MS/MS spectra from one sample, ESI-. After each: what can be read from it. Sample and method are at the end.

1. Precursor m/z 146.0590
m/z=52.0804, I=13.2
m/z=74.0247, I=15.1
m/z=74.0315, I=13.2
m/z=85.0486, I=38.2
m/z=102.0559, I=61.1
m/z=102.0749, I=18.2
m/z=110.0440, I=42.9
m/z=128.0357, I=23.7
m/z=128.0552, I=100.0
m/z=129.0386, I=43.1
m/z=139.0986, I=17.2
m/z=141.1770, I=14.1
Not annotated. The spectrum may be mixed. Retention time: 9.0 min. Collision energy 40.

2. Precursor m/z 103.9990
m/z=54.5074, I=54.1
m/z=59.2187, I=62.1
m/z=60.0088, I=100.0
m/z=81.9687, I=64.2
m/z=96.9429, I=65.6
C2H2NO4-; most likely C2H3NO4 as [M-H]-. No structure assigned. Much of the strong signal is not assigned to this ion. Retention time: 9.0 min. Collision energy 40.

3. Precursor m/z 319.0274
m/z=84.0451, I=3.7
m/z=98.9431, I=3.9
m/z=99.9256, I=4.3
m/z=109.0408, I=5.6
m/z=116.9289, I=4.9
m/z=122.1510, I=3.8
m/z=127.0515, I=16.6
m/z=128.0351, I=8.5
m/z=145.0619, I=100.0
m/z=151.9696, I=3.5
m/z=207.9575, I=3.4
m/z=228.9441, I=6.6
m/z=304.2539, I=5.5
Ranked ion formulas (unconfirmed): C10H12ClN4O4S- (61% of fragment height). Retention time: 9.0 min. Collision energy 40.

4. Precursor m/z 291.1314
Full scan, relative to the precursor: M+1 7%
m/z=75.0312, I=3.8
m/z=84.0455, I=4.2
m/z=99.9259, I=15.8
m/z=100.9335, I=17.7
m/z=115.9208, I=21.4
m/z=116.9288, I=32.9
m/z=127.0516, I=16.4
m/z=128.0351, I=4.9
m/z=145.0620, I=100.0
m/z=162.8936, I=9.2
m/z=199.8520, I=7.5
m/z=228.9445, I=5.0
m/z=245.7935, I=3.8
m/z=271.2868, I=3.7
Possibly a dimer of the ion at 145.0620. Retention time: 9.0 min. Collision energy 40.

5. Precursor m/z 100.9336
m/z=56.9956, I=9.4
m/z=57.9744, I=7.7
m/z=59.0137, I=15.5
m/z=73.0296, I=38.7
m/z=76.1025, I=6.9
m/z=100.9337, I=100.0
No annotation. The spectrum may be mixed. Retention time: 9.0 min. Collision energy 40.

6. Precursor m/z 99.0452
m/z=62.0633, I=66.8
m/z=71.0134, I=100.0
C5H7O2-; most likely C5H8O2 as [M-H]-. No structure assigned. A better scan would help confirm this. The spectrum may be mixed. Retention time: 9.0 min. Collision energy 40.
Ranked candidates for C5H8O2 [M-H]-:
- 13% Gamma-Valerolactone, CC1CCC(=O)O1
- 87% something else
Peaks:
- 71.0134 = C3H3O2- (loss of C2H4)

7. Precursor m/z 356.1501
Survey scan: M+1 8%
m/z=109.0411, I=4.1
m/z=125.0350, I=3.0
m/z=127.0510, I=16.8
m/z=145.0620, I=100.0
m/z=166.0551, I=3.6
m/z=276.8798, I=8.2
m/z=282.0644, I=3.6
Ranked ion formulas (unconfirmed): C12H26N3O7S- (61% of fragment height). Retention time: 9.0 min. Collision energy 40.

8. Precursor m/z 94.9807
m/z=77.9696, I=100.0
The ion is CH3O3S-. May be an in-source fragment. Much of the strong signal is not assigned to this ion. Retention time: 9.0 min. Collision energy 40.

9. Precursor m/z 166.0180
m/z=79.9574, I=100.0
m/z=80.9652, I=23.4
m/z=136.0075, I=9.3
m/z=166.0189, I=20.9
Tentatively 2-(2-oxoethylamino)ethanesulfonic acid, O=CCNCCS(=O)(=O)O (C4H9NO4S, [M-H]-). Class: Organic sulfonic acids and derivatives. The spectrum may be mixed. Retention time: 9.0 min. Collision energy 40.
Ranked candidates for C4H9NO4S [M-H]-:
- 60% 2-(2-oxoethylamino)ethanesulfonic acid, O=CCNCCS(=O)(=O)O
- 12% 3-amino-4-oxobutane-1-sulfonic acid, NC(C=O)CCS(=O)(=O)O
- 28% something else
Peaks:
- 80.9652 = HO3S- (loss of C4H7NO)
- 136.0075 = C3H6NO3S- (loss of CH2O)
- 166.0189 = C4H8NO4S- precursor

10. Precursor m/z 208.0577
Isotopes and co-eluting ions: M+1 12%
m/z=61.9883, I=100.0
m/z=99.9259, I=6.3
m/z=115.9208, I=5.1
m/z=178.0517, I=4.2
Best ion formula, uncertain: C5H10N3O6-. Retention time: 9.1 min. Collision energy 40.

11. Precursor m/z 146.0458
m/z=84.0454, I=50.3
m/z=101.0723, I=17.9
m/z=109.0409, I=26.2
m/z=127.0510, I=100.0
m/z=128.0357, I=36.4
The ion is C5H8NO4-. Much of the strong signal is not assigned to this ion. The spectrum may be mixed. Retention time: 9.1 min. Collision energy 40.

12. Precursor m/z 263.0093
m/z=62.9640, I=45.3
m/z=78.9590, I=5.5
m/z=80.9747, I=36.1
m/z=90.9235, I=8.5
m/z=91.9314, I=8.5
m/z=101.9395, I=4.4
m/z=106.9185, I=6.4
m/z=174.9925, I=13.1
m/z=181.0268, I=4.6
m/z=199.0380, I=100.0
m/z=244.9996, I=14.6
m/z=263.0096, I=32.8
Best ion formula, uncertain: C5H13O8P2-. Retention time: 9.1 min. Collision energy 40.
Peaks:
- 78.9590 = O3P-
- 80.9747 = H2O3P-
- 174.9925 = C2H9O5P2- (loss of C3H4O3)
- 181.0268 = C5H10O5P- (loss of H3O3P)
- 244.9996 = C5H11O7P2- (loss of H2O)
- 263.0096 = C5H13O8P2- precursor

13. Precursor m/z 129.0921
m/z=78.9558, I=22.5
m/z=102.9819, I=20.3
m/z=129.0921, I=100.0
The ion is C7H13O2-. A better scan would help confirm this. The spectrum may be mixed. Retention time: 9.1 min. Collision energy 40.

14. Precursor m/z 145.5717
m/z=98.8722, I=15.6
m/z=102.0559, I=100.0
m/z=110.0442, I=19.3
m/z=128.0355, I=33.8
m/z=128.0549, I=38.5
Unknown. The spectrum may be mixed. Retention time: 9.1 min. Collision energy 40.

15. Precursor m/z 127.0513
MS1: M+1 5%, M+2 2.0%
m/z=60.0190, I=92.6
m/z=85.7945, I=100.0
The ion is C5H7N2O2-. Another ion of the same compound would help confirm this. Much of the strong signal is not assigned to this ion. Retention time: 9.1 min. Collision energy 40.

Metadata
Instrument: Thermo Q Exactive HF-X Orbitrap
Run type: pooled QC
Method: negative ion data-dependent MS/MS
Sample: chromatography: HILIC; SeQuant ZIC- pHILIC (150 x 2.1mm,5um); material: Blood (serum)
Data set: Aromatic Microbial Metabolite Hippuric Acid Potentiates Pro-Inflammatory Responses in Macrophages through TLR-MyD88 Signaling and Lipid Remodeling - Non-targeted metabolomics of C57BL/6 mice infected with Escherichia coli
Repository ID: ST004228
